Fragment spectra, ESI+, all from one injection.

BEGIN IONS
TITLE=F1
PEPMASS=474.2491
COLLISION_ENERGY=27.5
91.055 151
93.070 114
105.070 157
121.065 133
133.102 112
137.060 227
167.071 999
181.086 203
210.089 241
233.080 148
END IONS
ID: Low-mass fragments fit 133.102 C10H13+, 121.065 C8H9O+, 105.070 C8H9+, 93.070 C7H9+, 91.055 C7H7+. Possible markers: 91.055 (benzyl or tropylium).

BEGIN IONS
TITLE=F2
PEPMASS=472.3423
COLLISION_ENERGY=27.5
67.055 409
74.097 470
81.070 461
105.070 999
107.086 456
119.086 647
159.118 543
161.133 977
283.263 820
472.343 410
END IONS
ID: Ion formula probably C29H46NO4+.
Assigned peaks: 67.055 C5H7+; 74.097 C4H12N+; 81.070 C6H9+; 105.070 C8H9+; 107.086 C8H11+; 119.086 C9H11+; 159.118 C12H15+; 161.133 C12H17+; 472.343 C29H46NO4+ precursor

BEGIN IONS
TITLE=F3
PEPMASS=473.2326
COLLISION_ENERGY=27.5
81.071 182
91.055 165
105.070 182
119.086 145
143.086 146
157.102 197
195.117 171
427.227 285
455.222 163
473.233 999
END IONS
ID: Ion formula probably C30H33O5+.
Assigned peaks: 81.071 C6H9+; 91.055 C7H7+; 105.070 C8H9+; 119.086 C9H11+; 143.086 C11H11+; 157.102 C12H13+; 195.117 C15H15+; 427.227 C29H31O3+ (CH2O2 lost); 455.222 C30H31O4+ (H2O lost); 473.233 C30H33O5+ precursor

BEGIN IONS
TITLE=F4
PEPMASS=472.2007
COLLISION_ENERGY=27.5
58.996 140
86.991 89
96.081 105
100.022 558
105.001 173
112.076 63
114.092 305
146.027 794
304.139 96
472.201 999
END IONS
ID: Tentative formulas, best first: C22H34NO8S+ (score 0.10, explains 81%). Low-mass fragments fit 114.092 C6H12NO+, 112.076 C6H10NO+, 96.081 C6H10N+.

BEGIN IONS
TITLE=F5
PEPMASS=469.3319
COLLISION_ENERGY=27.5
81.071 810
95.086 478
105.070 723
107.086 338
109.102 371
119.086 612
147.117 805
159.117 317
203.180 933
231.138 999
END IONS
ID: C30H45O4+; most likely C30H44O4 as [M+H]+. No structure assigned. Likely class: Prenol lipids.
Assigned peaks: 81.071 C6H9+; 95.086 C7H11+; 105.070 C8H9+; 107.086 C8H11+; 109.102 C8H13+; 119.086 C9H11+; 147.117 C11H15+; 159.117 C12H15+; 203.180 C15H23+; 231.138 C15H19O2+

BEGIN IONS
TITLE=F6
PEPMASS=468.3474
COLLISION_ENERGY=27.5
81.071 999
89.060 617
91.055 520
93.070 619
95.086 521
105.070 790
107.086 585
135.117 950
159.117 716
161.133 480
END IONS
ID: Ion formula probably C30H46NO3+.
Assigned peaks: 81.071 C6H9+; 91.055 C7H7+; 93.070 C7H9+; 95.086 C7H11+; 105.070 C8H9+; 107.086 C8H11+; 135.117 C10H15+; 159.117 C12H15+; 161.133 C12H17+

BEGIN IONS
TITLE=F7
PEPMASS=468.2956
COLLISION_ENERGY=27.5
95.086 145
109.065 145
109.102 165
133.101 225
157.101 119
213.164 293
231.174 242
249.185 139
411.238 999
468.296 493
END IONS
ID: Ion formula probably C25H42NO7+.
Assigned peaks: 95.086 C7H11+; 109.065 C7H9O+; 109.102 C8H13+; 133.101 C10H13+; 157.101 C12H13+; 213.164 C16H21+; 231.174 C16H23O+; 249.185 C16H25O2+; 411.238 C22H35O7+ (C3H7N lost); 468.296 C25H42NO7+ precursor

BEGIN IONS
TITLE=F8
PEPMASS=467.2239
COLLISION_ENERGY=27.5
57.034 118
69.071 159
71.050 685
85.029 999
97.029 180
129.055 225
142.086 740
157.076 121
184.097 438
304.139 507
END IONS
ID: Low-mass fragments fit 157.076 C10H9N2+, 142.086 C7H12NO2+, 129.055 C6H9O3+, 97.029 C5H5O2+, 85.029 C4H5O2+.

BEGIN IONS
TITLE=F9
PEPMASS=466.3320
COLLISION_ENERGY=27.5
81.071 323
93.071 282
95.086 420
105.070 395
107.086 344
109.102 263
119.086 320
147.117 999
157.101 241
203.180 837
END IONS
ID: Tentative formulas, best first: C30H44NO3+ (score 0.87, explains 84%). Top candidate: [M+H]+ of C30H43NO3. If C30H44NO3+: fragment formulas: 203.180 C15H23+, 157.101 C12H13+, 147.117 C11H15+, 119.086 C9H11+, 109.102 C8H13+, 107.086 C8H11+, 105.070 C8H9+, 95.086 C7H11+, 93.071 C7H9+, 81.071 C6H9+.

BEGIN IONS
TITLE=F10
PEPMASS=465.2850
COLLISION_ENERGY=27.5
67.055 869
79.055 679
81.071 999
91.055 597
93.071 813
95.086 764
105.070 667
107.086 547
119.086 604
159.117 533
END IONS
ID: Low-mass fragments fit 159.117 C12H15+, 119.086 C9H11+, 107.086 C8H11+, 105.070 C8H9+, 95.086 C7H11+, 93.071 C7H9+.

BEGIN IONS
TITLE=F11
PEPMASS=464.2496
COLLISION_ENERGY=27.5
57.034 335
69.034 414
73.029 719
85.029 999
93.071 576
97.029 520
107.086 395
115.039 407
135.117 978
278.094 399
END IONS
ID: [M+NH4]+ of C21H34O10; a weak lead is CC1(C)C2C=C(COC3OC(COC4OCC(O)(CO)C4O)C(O)C(O)C3O)CC1C2 or something close to it. Likely class: Prenol lipids.
Structure candidates for C21H34O10 [M+NH4]+, most likely first: 7% CC1(C)C2CC=C(COC3OC(COC4OCC(O)(CO)C4O)C(O)C(O)C3O)C1C2; 6% CC1(C)C2CC=C(COC3OC(COC4OC(CO)C(O)C4O)C(O)C(O)C3O)C1C2; 6% CC1(C)C2C=C(COC3OC(COC4OCC(O)(CO)C4O)C(O)C(O)C3O)CC1C2; 5% CC1(C)C2CC=C(COC3OC(COC4OCC(O)C(O)C4O)C(O)C(O)C3O)C1C2; 76% not listed
Assigned peaks: 57.034 C3H5O+; 69.034 C4H5O+; 73.029 C3H5O2+; 85.029 C4H5O2+; 93.071 C7H9+; 97.029 C5H5O2+; 107.086 C8H11+; 115.039 C5H7O3+; 135.117 C10H15+

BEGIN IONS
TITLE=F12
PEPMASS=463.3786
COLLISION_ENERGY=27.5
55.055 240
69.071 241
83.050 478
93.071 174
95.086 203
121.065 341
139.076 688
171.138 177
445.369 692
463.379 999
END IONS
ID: C29H51O4+; most likely C29H50O4 as [M+H]+. No structure assigned.
Structure candidates for C29H50O4 [M+H]+, most likely first: 7% Alpha-Tocospiro A, CC(=O)C1(O)C(C)=C(C)C(=O)C12CCC(C)(CCCC(C)CCCC(C)CCCC(C)C)O2; 6% CC1=C(C)C(=O)C(CCC(C)(O)CCCC(C)CCCC(C)CCCC(C)CO)=C(C)C1=O; 87% not listed
Assigned peaks: 55.055 C4H7+; 69.071 C5H9+; 83.050 C5H7O+; 93.071 C7H9+; 95.086 C7H11+; 121.065 C8H9O+; 139.076 C8H11O2+; 171.138 C10H19O2+; 445.369 C29H49O3+ (H2O lost); 463.379 C29H51O4+ precursor

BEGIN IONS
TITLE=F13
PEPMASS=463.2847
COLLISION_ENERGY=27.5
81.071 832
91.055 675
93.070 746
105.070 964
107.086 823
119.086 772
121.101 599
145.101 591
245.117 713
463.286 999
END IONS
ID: Ion formula probably C30H39O4+.
Assigned peaks: 81.071 C6H9+; 91.055 C7H7+; 93.070 C7H9+; 105.070 C8H9+; 107.086 C8H11+; 119.086 C9H11+; 121.101 C9H13+; 145.101 C11H13+; 245.117 C15H17O3+; 463.286 C30H39O4+ precursor

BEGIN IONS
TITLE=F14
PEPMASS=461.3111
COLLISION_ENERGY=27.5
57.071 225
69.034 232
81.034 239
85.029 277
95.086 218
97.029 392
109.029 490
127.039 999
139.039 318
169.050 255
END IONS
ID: Ion formula probably C24H45O8+.
Assigned peaks: 57.071 C4H9+; 69.034 C4H5O+; 81.034 C5H5O+; 85.029 C4H5O2+; 95.086 C7H11+; 97.029 C5H5O2+; 109.029 C6H5O2+; 127.039 C6H7O3+; 139.039 C7H7O3+; 169.050 C8H9O4+

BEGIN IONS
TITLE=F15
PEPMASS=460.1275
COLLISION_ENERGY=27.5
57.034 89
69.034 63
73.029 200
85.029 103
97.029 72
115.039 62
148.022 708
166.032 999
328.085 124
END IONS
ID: Ion formula probably C19H26NO10S+.
Assigned peaks: 57.034 C3H5O+; 69.034 C4H5O+; 73.029 C3H5O2+; 85.029 C4H5O2+; 97.029 C5H5O2+; 115.039 C5H7O3+; 148.022 C8H6NS+; 166.032 C8H8NOS+; 328.085 C14H18NO6S+ (C5H8O4 lost)

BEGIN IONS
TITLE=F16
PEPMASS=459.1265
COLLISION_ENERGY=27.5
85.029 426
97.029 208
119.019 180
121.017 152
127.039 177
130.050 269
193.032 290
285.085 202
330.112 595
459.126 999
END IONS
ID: Low-mass fragments fit 130.050 C5H8NO3+, 127.039 C6H7O3+, 97.029 C5H5O2+.

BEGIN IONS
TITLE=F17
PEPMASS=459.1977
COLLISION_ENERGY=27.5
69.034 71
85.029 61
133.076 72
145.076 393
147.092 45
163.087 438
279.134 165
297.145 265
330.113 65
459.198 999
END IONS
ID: Tentative formulas, best first: C20H31N2O10+ (score 0.45, explains 69%); C21H27N6O6+ (score 0.23, explains 70%). Mass differences fit C6H10O5 to 297.145, C6H12O6 to 279.134. Low-mass fragments fit 147.092 C9H11N2+, 145.076 C9H9N2+, 133.076 C8H9N2+.

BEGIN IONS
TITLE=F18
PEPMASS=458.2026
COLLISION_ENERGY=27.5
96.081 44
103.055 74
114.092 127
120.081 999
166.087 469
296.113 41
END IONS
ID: C21H32NO10+; most likely C21H31NO10 as [M+H]+. No structure assigned. Likely class: Carboxylic acids and derivatives.
Assigned peaks: 96.081 C6H10N+; 103.055 C8H7+; 114.092 C6H12NO+; 120.081 C8H10N+; 166.087 C9H12NO2+; 296.113 C14H18NO6+ (C7H14O4 lost)

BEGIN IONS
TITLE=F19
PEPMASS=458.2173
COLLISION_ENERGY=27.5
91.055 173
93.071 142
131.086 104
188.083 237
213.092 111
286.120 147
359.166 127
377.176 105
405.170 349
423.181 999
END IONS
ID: Ion formula probably C25H32NO7+.
Assigned peaks: 91.055 C7H7+; 93.071 C7H9+; 131.086 C10H11+; 188.083 C12H12O2+•; 213.092 C14H13O2+; 286.120 C17H18O4+•; 377.176 C24H25O4+ (CH7NO3 lost); 405.170 C25H25O5+ (2 H2O + NH3 lost); 423.181 C25H27O6+ (H2O + NH3 lost)

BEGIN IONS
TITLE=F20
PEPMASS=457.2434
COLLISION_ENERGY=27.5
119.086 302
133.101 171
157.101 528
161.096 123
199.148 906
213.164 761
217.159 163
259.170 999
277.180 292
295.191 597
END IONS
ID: C23H37O9+; most likely C23H36O9 as [M+H]+. No structure assigned.
Assigned peaks: 119.086 C9H11+; 133.101 C10H13+; 157.101 C12H13+; 161.096 C11H13O+; 199.148 C15H19+; 213.164 C16H21+; 217.159 C15H21O+; 259.170 C17H23O2+ (C6H14O7 lost); 277.180 C17H25O3+ (C6H12O6 lost); 295.191 C17H27O4+ (C6H10O5 lost)

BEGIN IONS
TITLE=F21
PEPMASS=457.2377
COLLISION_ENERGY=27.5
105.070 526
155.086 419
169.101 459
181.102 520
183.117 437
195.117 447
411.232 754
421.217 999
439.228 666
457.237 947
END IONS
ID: Tentative formulas, best first: C22H37N2O6S+ (score 0.26, explains 96%). Mass differences fit H2O to 439.228, 2 H2O to 421.217, CH2O2 to 411.232. Low-mass fragments fit 169.101 C13H13+, 155.086 C12H11+, 105.070 C8H9+.

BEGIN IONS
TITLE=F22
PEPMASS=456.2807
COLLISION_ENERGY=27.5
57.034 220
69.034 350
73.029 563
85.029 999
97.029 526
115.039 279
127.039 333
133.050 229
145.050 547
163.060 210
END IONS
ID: [M+NH4]+ of C20H38O10; a weak lead is CCCCCCCCOC1OC(COC2OC(C)C(O)C(O)C2O)C(O)C(O)C1O or something close to it. Likely class: Fatty Acyls.
Assigned peaks: 57.034 C3H5O+; 69.034 C4H5O+; 73.029 C3H5O2+; 85.029 C4H5O2+; 97.029 C5H5O2+; 115.039 C5H7O3+; 127.039 C6H7O3+; 133.050 C5H9O4+; 145.050 C6H9O4+; 163.060 C6H11O5+

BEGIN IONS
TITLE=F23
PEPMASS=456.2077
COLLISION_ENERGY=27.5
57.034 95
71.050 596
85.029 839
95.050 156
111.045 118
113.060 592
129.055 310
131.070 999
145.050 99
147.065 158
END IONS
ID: C18H34NO12+; most likely C18H30O12 as [M+NH4]+. No structure assigned.
Assigned peaks: 57.034 C3H5O+; 71.050 C4H7O+; 85.029 C4H5O2+; 95.050 C6H7O+; 111.045 C6H7O2+; 113.060 C6H9O2+; 129.055 C6H9O3+; 131.070 C6H11O3+; 145.050 C6H9O4+; 147.065 C6H11O4+

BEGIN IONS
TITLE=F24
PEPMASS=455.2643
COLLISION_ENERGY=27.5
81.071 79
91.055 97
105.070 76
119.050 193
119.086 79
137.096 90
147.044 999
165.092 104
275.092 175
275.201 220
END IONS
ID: Ion formula probably C24H39O8+.
Assigned peaks: 81.071 C6H9+; 91.055 C7H7+; 105.070 C8H9+; 119.050 C8H7O+; 119.086 C9H11+; 137.096 C9H13O+; 147.044 C9H7O2+; 165.092 C10H13O2+; 275.201 C18H27O2+ (C6H12O6 lost)

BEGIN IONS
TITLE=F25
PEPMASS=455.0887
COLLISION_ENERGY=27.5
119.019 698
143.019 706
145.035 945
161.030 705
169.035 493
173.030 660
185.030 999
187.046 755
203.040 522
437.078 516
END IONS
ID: Tentative formulas, best first: C20H20N2NaO7S+ (score 0.66, explains 87%). Top candidate: [M+Na]+ of C20H20N2O7S. If C20H20N2NaO7S+: fragment formulas: 437.078 C20H18N2NaO6S+, 169.035 C4H9O7+, 143.019 C2H7O7+. Mass differences fit H2O to 437.078.

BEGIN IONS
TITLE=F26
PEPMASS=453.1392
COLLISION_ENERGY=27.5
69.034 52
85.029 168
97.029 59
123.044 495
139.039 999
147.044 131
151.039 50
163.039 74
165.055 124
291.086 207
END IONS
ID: [M+H]+ of C21H24O11; a weak lead is Catechin 7-O-glucopyranoside, OCC1OC(Oc2cc(O)c3c(c2)OC(c2ccc(O)c(O)c2)C(O)C3)C(O)C(O)C1O or something close to it. Likely class: Flavonoids.
Structure candidates for C21H24O11 [M+H]+, most likely first: 9% Catechin 7-O-glucopyranoside, OCC1OC(Oc2cc(O)c3c(c2)OC(c2ccc(O)c(O)c2)C(O)C3)C(O)C(O)C1O; 5% Catechin-5-O-glucoside, OCC1OC(Oc2cc(O)cc3c2CC(O)C(c2ccc(O)c(O)c2)O3)C(O)C(O)C1O; 86% not listed
Assigned peaks: 69.034 C4H5O+; 85.029 C4H5O2+; 97.029 C5H5O2+; 123.044 C7H7O2+; 139.039 C7H7O3+; 147.044 C9H7O2+; 151.039 C8H7O3+; 163.039 C9H7O3+; 165.055 C9H9O3+; 291.086 C15H15O6+ (C6H10O5 lost)

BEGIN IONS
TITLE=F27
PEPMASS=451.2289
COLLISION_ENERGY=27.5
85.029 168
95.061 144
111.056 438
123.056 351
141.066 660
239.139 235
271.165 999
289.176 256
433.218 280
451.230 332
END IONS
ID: C19H35N2O10+; most likely C19H34N2O10 as [M+H]+. No structure assigned.
Assigned peaks: 85.029 C4H5O2+; 95.061 C5H7N2+; 111.056 C5H7N2O+; 123.056 C6H7N2O+; 141.066 C6H9N2O2+; 239.139 C12H19N2O3+; 271.165 C13H23N2O4+ (C6H12O6 lost); 289.176 C13H25N2O5+ (C6H10O5 lost); 433.218 C19H33N2O9+ (H2O lost); 451.230 C19H35N2O10+ precursor

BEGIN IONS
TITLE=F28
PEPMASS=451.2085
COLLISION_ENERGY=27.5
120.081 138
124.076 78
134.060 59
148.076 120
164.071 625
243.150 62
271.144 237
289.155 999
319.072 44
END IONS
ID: Ion formula probably C22H31N2O8+.
Assigned peaks: 120.081 C8H10N+; 124.076 C7H10NO+; 134.060 C8H8NO+; 148.076 C9H10NO+; 164.071 C9H10NO2+; 243.150 C15H19N2O+; 271.144 C16H19N2O2+ (C6H12O6 lost); 289.155 C16H21N2O3+ (C6H10O5 lost)

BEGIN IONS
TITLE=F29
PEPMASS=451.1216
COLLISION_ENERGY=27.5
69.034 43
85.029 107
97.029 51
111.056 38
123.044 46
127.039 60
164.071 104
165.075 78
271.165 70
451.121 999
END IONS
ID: Low-mass fragments fit 127.039 C6H7O3+, 123.044 C7H7O2+, 111.056 C5H7N2O+, 97.029 C5H5O2+, 85.029 C4H5O2+, 69.034 C4H5O+.

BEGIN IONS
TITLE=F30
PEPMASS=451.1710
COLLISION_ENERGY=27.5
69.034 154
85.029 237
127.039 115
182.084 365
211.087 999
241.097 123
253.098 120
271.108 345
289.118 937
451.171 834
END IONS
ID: Tentative formulas, best first: C21H27N2O9+ (score 0.82, explains 82%). Top candidate: [M+H]+ of C21H26N2O9. If C21H27N2O9+: peaks explained: 289.118 C15H17N2O4+, 271.108 C15H15N2O3+, 253.098 C15H13N2O2+, 241.097 C14H13N2O2+, 211.087 C13H11N2O+, 127.039 C6H7O3+, 85.029 C4H5O2+, 69.034 C4H5O+. Mass differences fit C6H10O5 to 289.118, C6H12O6 to 271.108.

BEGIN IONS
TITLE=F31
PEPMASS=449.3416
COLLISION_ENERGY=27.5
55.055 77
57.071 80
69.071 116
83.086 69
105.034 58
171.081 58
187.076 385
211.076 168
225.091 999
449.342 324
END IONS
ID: Ion formula probably C31H45O2+.
Structure candidates, most likely first: 21% CC(=CCC1=C(C)C(=O)c2ccccc2C1=O)CCC=C(C)CCCC(C)CCCC(C)C as [M+H]+; 7% CC1=C(C=CC(C)(O)CCCC(C)CCCC(C)CCCC(C)C)C(=O)c2ccccc2C1=O as [M+H-H2O]+; 72% not listed
Assigned peaks: 55.055 C4H7+; 57.071 C4H9+; 69.071 C5H9+; 83.086 C6H11+; 105.034 C7H5O+; 171.081 C12H11O+; 187.076 C12H11O2+; 211.076 C14H11O2+; 225.091 C15H13O2+; 449.342 C31H45O2+ precursor

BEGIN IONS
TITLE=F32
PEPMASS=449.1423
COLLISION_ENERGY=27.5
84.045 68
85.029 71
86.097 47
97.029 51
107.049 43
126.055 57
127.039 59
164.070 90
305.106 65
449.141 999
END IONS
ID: Low-mass fragments fit 127.039 C6H7O3+, 107.049 C7H7O+, 97.029 C5H5O2+, 86.097 C5H12N+, 85.029 C4H5O2+, 84.045 C4H6NO+. Possible markers: 86.097 (leucine or isoleucine immonium), 84.045 (glutamate or glutamine fragment).

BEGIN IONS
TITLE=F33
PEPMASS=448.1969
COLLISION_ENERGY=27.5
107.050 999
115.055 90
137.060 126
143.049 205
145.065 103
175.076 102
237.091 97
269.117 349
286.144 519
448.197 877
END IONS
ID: [M+H]+ of C23H29NO8; a weak lead is COc1cc2c(cc1O)C(Cc1ccc(OC3OC(CO)C(O)C(O)C3O)cc1)NCC2 or something close to it. Likely class: Isoquinolines and derivatives.
Structure candidates for C23H29NO8 [M+H]+, most likely first: 18% COc1cc2c(cc1O)C(Cc1ccc(OC3OC(CO)C(O)C(O)C3O)cc1)NCC2; 82% not listed
Assigned peaks: 107.050 C7H7O+; 115.055 C9H7+; 137.060 C8H9O2+; 143.049 C10H7O+; 145.065 C10H9O+; 175.076 C11H11O2+; 269.117 C17H17O3+ (C6H13NO5 lost); 286.144 C17H20NO3+ (C6H10O5 lost); 448.197 C23H30NO8+ precursor

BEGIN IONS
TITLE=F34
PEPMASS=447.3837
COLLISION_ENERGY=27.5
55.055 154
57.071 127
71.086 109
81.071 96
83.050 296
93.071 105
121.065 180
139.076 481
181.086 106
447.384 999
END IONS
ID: C29H51O3+; most likely C29H50O3 as [M+H]+. No structure assigned.
Structure candidates for C29H50O3 [M+H]+, most likely first: 11% CC1=C(C)C(=O)C2(CCC(C)CCCC(C)CCCC(C)CCCC(C)C)OC2(C)C1=O; 8% Tocopherylquinone, CC1=C(C)C(=O)C(CCC(C)(O)CCCC(C)CCCC(C)CCCC(C)C)=C(C)C1=O; 5% CC1=C(C)C2=C(CCC(C)(CCCC(C)CCCC(C)CCCC(C)C)O2)C(C)(O)C1=O; 76% not listed
Assigned peaks: 55.055 C4H7+; 57.071 C4H9+; 71.086 C5H11+; 81.071 C6H9+; 83.050 C5H7O+; 93.071 C7H9+; 121.065 C8H9O+; 139.076 C8H11O2+; 181.086 C10H13O3+; 447.384 C29H51O3+ precursor

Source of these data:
Organism listed for the study: Laurus nobilis
Instrument: Q Exactive
Project: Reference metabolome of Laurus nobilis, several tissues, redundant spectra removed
